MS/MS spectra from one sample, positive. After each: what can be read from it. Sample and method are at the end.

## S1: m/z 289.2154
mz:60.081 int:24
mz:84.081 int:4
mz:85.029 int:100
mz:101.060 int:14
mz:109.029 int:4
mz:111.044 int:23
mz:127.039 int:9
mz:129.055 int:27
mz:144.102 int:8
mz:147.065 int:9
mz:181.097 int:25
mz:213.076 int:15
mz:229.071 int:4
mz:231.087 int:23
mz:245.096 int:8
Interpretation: C19H29O2+; most likely C19H28O2 as [M+H]+. No structure assigned. A better scan would help confirm this. (p = 0.79). Retention 0.5 min.
Annotated peaks: 85.029 C4H5O2+ | 101.060 C5H9O2+ | 109.029 C6H5O2+ | 111.044 C6H7O2+
Structure candidates for C19H28O2 [M+H]+, most likely first: 10% Dehydroepiandrosterone, CC12CCC3C(CC=C4CC(O)CCC43C)C1CCC2=O | 6% CC12CCC3C(CCC4=CCC(O)CC43C)C1CCC2=O | 84% something else

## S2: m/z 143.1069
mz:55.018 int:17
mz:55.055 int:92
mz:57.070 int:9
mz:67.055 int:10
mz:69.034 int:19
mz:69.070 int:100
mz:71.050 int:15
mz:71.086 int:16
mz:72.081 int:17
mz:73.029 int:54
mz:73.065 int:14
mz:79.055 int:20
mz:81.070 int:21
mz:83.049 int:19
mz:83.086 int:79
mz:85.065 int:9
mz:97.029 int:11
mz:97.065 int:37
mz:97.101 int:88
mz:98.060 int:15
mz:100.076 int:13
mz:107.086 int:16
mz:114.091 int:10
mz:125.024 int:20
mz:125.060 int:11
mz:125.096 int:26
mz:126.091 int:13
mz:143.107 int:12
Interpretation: C8H15O2+; most likely C8H14O2 as [M+H]+. No structure assigned. (p = 0.80). Retention 0.3 min.
Annotated peaks: 55.018 C3H3O+ | 55.055 C4H7+ | 57.070 C4H9+ | 67.055 C5H7+ | 69.034 C4H5O+ | 69.070 C5H9+ | 71.050 C4H7O+ | 71.086 C5H11+ | 73.029 C3H5O2+ | 73.065 C4H9O+ | 79.055 C6H7+ | 81.070 C6H9+ | 83.049 C5H7O+ | 83.086 C6H11+ | 85.065 C5H9O+ | 97.065 C6H9O+ | 97.101 C7H13+ | 107.086 C8H11+ | 125.096 C8H13O+ | 143.107 precursor
Structure candidates for C8H14O2 [M+H]+, most likely first: 10% CCCC1CCCC(=O)O1 | 90% something else

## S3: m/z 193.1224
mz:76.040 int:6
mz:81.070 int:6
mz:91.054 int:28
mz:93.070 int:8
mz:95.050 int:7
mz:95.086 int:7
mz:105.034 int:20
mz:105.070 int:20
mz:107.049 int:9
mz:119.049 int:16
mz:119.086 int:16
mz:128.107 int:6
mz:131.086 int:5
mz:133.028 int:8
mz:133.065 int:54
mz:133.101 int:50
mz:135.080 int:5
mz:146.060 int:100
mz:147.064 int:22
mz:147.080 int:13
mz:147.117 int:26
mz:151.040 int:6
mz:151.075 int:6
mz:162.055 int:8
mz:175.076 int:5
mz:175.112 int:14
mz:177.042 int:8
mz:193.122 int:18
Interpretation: Composition C12H17O2+; not identified further. (p = 1.00). Retention 0.5 min.
Annotated peaks: 81.070 C6H9+ | 91.054 C7H7+ | 93.070 C7H9+ | 95.050 C6H7O+ | 95.086 C7H11+ | 105.034 C7H5O+ | 105.070 C8H9+ | 107.049 C7H7O+ | 119.049 C8H7O+ | 119.086 C9H11+ | 131.086 C10H11+ | 133.065 C9H9O+ | 133.101 C10H13+ | 135.080 C9H11O+ | 147.080 C10H11O+ | 147.117 C11H15+ | 151.075 C9H11O2+ | 175.112 C12H15O+ | 193.122 precursor
Structure candidates, most likely first: 27% Jasmonic acid, CCC=CCC1C(=O)CCC1CC(=O)O as [M+H-H2O]+ | 8% CC1(C)C2CC=C(C=CC(=O)O)C1C2 as [M+H]+ | 65% something else

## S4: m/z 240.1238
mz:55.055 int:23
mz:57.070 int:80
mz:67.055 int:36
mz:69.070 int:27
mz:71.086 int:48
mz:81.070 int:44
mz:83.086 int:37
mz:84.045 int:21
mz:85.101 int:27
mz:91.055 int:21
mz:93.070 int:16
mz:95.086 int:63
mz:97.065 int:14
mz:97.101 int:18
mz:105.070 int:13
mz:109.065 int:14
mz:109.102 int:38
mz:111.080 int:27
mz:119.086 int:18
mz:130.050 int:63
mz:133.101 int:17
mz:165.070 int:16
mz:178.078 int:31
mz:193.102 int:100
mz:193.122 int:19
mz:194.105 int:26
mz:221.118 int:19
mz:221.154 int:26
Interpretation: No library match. No confident formula. Losses from the precursor: C5H7NO3 to 111.080. Low-mass fragments fit 133.101 C10H13+, 130.050 C5H8NO3+, 119.086 C9H11+, 109.102 C8H13+, 109.065 C7H9O+, 105.070 C8H9+, 97.101 C7H13+, 97.065 C6H9O+, 95.086 C7H11+, 93.070 C7H9+, 91.055 C7H7+, 85.101 C6H13+, 84.045 C4H6NO+, 83.086 C6H11+, 81.070 C6H9+, 71.086 C5H11+, 69.070 C5H9+, 67.055 C5H7+, 57.070 C4H9+, 55.055 C4H7+. Retention 0.3 min.

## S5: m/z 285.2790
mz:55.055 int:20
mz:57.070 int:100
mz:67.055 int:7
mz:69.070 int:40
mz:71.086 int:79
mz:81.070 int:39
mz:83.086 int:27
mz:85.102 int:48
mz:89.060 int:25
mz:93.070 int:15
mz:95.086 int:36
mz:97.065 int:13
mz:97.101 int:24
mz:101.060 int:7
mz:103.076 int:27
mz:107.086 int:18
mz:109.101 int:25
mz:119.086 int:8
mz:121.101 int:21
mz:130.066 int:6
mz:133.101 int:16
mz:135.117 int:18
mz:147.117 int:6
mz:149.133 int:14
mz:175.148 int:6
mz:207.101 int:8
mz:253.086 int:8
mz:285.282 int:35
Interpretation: Likely stearic acid, CCCCCCCCCCCCCCCCCC(=O)O or a close isomer (C18H36O2, [M+H]+). Likely class: Fatty Acyls. (p = 0.81). Retention 0.5 min.
Annotated peaks: 55.055 C4H7+ | 57.070 C4H9+ | 67.055 C5H7+ | 69.070 C5H9+ | 71.086 C5H11+ | 81.070 C6H9+ | 83.086 C6H11+ | 85.102 C6H13+ | 93.070 C7H9+ | 95.086 C7H11+ | 97.065 C6H9O+ | 97.101 C7H13+ | 101.060 C5H9O2+ | 103.076 C5H11O2+ | 107.086 C8H11+ | 109.101 C8H13+ | 121.101 C9H13+ | 135.117 C10H15+ | 149.133 C11H17+ | 285.282 precursor
Structure candidates for C18H36O2 [M+H]+, most likely first: 28% stearic acid, CCCCCCCCCCCCCCCCCC(=O)O | 6% ethyl hexadecanoate, CCCCCCCCCCCCCCCC(=O)OCC | 66% something else

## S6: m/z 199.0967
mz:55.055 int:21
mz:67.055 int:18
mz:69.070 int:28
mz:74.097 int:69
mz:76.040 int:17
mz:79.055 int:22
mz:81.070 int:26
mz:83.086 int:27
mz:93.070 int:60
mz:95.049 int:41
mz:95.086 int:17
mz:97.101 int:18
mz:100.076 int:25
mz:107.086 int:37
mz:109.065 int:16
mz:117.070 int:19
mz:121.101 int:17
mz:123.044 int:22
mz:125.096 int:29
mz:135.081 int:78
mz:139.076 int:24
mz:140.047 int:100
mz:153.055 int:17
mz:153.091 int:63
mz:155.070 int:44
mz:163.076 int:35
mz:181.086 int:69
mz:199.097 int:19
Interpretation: C10H15O4+; most likely C10H14O4 as [M+H]+. No structure assigned. (p = 0.80). Retention 0.5 min.
Annotated peaks: 55.055 C4H7+ | 67.055 C5H7+ | 69.070 C5H9+ | 79.055 C6H7+ | 81.070 C6H9+ | 83.086 C6H11+ | 93.070 C7H9+ | 95.049 C6H7O+ | 95.086 C7H11+ | 97.101 C7H13+ | 107.086 C8H11+ | 109.065 C7H9O+ | 117.070 C9H9+ | 121.101 C9H13+ | 123.044 C7H7O2+ | 125.096 C8H13O+ | 135.081 C9H11O+ | 139.076 C8H11O2+ | 140.047 C7H8O3+• | 153.055 C8H9O3+ | 153.091 C9H13O2+ | 155.070 C8H11O3+ | 163.076 C10H11O2+ | 181.086 C10H13O3+ | 199.097 precursor

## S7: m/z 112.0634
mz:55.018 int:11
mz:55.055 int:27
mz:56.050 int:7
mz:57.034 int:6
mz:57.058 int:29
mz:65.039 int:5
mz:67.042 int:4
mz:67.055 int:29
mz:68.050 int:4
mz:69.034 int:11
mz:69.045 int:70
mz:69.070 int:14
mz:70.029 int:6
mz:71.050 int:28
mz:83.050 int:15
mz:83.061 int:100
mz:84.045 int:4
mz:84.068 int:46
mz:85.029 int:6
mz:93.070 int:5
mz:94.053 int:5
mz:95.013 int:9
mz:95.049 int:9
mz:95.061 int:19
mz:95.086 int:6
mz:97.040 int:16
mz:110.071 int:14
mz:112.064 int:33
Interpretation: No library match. No confident formula. Losses from the precursor: CO to 84.068. Low-mass fragments fit 97.040 C4H5N2O+, 95.061 C5H7N2+, 83.061 C4H7N2+, 83.050 C5H7O+, 71.050 C4H7O+, 70.029 C3H4NO+, 69.045 C3H5N2+, 69.034 C4H5O+, 67.055 C5H7+, 57.034 C3H5O+, 56.050 C3H6N+, 55.055 C4H7+, 55.018 C3H3O+. Retention 0.3 min.

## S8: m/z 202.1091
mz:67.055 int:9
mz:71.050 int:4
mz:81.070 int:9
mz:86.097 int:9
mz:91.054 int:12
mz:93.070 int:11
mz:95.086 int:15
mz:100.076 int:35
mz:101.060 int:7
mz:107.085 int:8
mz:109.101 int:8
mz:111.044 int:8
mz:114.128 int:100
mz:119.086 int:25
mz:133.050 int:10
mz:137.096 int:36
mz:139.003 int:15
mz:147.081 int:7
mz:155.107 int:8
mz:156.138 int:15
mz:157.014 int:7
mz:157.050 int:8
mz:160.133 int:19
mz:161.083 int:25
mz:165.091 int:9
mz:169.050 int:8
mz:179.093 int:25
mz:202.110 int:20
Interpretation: Composition C10H12N5+; not identified further. A better scan would help confirm this. Much of the strong signal is not assigned to this ion. Retention 0.5 min.

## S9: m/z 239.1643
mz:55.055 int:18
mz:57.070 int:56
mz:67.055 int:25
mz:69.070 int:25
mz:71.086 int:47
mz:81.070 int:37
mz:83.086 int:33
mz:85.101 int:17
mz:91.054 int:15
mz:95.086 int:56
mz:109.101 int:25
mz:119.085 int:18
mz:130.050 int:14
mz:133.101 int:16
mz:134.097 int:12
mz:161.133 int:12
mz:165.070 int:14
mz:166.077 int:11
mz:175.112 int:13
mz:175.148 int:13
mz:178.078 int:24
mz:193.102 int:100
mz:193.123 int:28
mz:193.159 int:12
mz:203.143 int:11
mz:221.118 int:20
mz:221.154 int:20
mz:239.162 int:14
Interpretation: Composition C14H23O3+; not identified further. (p = 0.99). Retention 0.5 min.
Annotated peaks: 55.055 C4H7+ | 57.070 C4H9+ | 67.055 C5H7+ | 69.070 C5H9+ | 71.086 C5H11+ | 81.070 C6H9+ | 83.086 C6H11+ | 85.101 C6H13+ | 91.054 C7H7+ | 95.086 C7H11+ | 109.101 C8H13+ | 119.085 C9H11+ | 133.101 C10H13+ | 161.133 C12H17+ | 175.112 C12H15O+ | 175.148 C13H19+ | 193.123 C12H17O2+ | 193.159 C13H21O+ | 203.143 C14H19O+ | 221.154 C14H21O2+ | 239.162 precursor

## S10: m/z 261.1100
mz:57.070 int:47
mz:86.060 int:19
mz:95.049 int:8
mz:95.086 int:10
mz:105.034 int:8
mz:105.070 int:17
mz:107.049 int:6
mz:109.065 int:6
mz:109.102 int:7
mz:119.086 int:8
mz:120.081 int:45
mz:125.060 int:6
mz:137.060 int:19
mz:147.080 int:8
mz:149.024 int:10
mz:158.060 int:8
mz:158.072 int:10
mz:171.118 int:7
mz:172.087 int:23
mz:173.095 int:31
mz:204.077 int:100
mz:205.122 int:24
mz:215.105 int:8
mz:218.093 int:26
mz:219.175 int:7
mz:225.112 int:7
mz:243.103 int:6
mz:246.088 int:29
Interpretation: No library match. Candidate ion formulas, none certain: C11H13N6O2+ 0.12. Low-mass fragments fit 172.087 C10H10N3+, 125.060 C7H9O2+, 120.081 C8H10N+, 119.086 C9H11+, 109.102 C8H13+, 109.065 C7H9O+, 107.049 C7H7O+, 105.070 C8H9+, 95.086 C7H11+, 95.049 C6H7O+, 86.060 C4H8NO+, 57.070 C4H9+. Retention 0.4 min.

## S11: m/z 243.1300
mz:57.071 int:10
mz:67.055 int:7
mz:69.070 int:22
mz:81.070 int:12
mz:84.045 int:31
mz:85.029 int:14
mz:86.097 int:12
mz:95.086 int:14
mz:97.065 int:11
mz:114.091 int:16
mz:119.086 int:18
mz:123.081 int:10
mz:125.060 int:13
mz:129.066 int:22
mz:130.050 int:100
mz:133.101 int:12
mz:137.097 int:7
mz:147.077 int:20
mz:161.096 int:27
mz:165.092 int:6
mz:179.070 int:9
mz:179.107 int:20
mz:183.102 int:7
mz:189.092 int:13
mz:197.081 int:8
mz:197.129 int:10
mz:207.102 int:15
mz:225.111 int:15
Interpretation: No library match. No confident formula. Low-mass fragments fit 114.091 C6H12NO+, 86.097 C5H12N+, 69.070 C5H9+. Retention 0.4 min.

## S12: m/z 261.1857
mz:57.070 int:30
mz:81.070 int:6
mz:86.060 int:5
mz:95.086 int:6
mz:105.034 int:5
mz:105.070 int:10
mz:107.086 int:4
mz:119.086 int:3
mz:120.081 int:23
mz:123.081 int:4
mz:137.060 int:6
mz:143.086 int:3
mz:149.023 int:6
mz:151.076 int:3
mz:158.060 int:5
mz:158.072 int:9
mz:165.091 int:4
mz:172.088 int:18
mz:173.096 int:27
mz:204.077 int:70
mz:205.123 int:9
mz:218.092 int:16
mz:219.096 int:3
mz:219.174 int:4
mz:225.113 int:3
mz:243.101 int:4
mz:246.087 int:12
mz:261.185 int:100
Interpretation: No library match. No confident formula. Losses from the precursor: C4H8 to 205.123. Low-mass fragments fit 123.081 C8H11O+, 107.086 C8H11+, 105.070 C8H9+, 95.086 C7H11+, 81.070 C6H9+, 57.070 C4H9+. Retention 0.4 min.

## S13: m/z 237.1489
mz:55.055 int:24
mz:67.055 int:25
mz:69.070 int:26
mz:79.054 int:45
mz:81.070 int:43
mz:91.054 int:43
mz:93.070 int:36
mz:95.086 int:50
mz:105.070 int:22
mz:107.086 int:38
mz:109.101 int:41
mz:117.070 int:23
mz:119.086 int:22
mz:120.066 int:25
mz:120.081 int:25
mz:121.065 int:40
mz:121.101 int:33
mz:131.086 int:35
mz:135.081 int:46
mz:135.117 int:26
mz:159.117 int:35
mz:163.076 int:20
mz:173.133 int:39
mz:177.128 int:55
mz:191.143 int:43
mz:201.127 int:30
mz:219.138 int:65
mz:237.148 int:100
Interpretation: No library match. No confident formula. Losses from the precursor: H2O to 219.138, CH2O2 to 191.143, C2H4O2 to 177.128, CH2O2 + H2O to 173.133. Low-mass fragments fit 173.133 C13H17+, 159.117 C12H15+, 135.117 C10H15+, 135.081 C9H11O+, 131.086 C10H11+, 121.101 C9H13+, 121.065 C8H9O+, 119.086 C9H11+, 117.070 C9H9+, 109.101 C8H13+, 107.086 C8H11+, 105.070 C8H9+, 95.086 C7H11+, 93.070 C7H9+, 91.054 C7H7+, 81.070 C6H9+, 79.054 C6H7+, 69.070 C5H9+, 67.055 C5H7+, 55.055 C4H7+. Retention 0.3 min.

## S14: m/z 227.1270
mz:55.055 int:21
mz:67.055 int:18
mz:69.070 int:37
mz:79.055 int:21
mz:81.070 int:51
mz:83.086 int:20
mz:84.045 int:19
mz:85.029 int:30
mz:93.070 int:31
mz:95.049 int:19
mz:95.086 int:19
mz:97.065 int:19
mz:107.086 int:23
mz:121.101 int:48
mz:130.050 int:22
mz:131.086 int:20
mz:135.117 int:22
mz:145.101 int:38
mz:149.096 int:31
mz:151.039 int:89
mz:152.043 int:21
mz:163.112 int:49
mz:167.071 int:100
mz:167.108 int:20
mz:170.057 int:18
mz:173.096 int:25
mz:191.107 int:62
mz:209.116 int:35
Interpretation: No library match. No confident formula. Losses from the precursor: H2O to 209.116, 2 H2O to 191.107, CH2O2 + H2O to 163.112, C6H10O4 to 81.070. Low-mass fragments fit 167.108 C10H15O2+, 163.112 C11H15O+, 149.096 C10H13O+, 135.117 C10H15+, 121.101 C9H13+, 107.086 C8H11+, 97.065 C6H9O+, 95.086 C7H11+, 95.049 C6H7O+, 93.070 C7H9+, 85.029 C4H5O2+, 83.086 C6H11+, 81.070 C6H9+, 79.055 C6H7+, 69.070 C5H9+, 67.055 C5H7+, 55.055 C4H7+. Retention 0.5 min.

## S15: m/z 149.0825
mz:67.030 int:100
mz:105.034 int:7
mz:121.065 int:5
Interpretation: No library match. Candidate ion formulas, none certain: C7H9N4+ 0.42. Low-mass fragments fit 67.030 C3H3N2+. Retention 0.3 min.

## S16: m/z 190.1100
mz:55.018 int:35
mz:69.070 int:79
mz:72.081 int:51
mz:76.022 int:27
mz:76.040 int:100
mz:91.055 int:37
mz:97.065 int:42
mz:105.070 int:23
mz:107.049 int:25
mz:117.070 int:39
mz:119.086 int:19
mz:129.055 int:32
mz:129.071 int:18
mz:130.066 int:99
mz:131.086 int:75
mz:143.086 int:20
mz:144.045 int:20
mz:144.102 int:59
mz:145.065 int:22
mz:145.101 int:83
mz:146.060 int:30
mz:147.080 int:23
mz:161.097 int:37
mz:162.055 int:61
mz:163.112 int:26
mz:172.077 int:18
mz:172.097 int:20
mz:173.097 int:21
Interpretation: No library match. No confident formula. Low-mass fragments fit 145.101 C11H13+, 143.086 C11H11+, 131.086 C10H11+, 130.066 C9H8N+, 129.071 C10H9+, 119.086 C9H11+, 117.070 C9H9+, 72.081 C4H10N+, 69.070 C5H9+. Retention 0.4 min.

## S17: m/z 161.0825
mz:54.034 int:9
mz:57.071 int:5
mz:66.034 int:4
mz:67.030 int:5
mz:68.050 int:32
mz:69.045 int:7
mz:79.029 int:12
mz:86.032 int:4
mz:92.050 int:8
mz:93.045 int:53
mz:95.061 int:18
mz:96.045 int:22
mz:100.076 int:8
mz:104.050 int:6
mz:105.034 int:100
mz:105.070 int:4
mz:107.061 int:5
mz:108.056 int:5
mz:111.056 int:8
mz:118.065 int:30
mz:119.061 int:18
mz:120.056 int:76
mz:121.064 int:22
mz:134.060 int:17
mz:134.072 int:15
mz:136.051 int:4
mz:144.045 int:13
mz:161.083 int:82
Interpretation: Ion formula probably C8H9N4+. (p = 0.78). Retention 0.4 min.
Annotated peaks: 54.034 C3H4N+ | 67.030 C3H3N2+ | 68.050 C4H6N+ | 69.045 C3H5N2+ | 79.029 C4H3N2+ | 92.050 C6H6N+ | 93.045 C5H5N2+ | 95.061 C5H7N2+ | 104.050 C7H6N+ | 107.061 C6H7N2+ | 108.056 C5H6N3+ | 119.061 C7H7N2+ | 120.056 C6H6N3+ | 121.064 C6H7N3+• | 134.072 C7H8N3+ | 161.083 precursor

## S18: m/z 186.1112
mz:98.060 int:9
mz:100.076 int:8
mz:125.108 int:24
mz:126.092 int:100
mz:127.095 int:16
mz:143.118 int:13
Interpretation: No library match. No confident formula. Low-mass fragments fit 126.092 C7H12NO+, 125.108 C7H13N2+, 100.076 C5H10NO+, 98.060 C5H8NO+. Retention 0.5 min.

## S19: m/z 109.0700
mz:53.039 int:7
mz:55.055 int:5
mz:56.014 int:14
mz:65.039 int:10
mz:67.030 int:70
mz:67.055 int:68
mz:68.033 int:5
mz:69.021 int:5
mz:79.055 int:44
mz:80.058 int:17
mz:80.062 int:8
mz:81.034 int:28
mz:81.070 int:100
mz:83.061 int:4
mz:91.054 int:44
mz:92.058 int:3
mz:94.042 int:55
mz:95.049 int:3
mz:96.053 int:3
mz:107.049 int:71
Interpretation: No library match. No confident formula. Retention 0.4 min.

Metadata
Organism or sample type: Homo sapiens
MS platform: Q Exactive
Preparation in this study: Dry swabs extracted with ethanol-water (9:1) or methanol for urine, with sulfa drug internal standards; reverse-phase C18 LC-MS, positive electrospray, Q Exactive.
Run details: material: urine; extract: methanol; method: C18 positive ESI, Q Exactive; clinical group: healthy
Data set: Amerindians UrbanizationGradient
MassIVE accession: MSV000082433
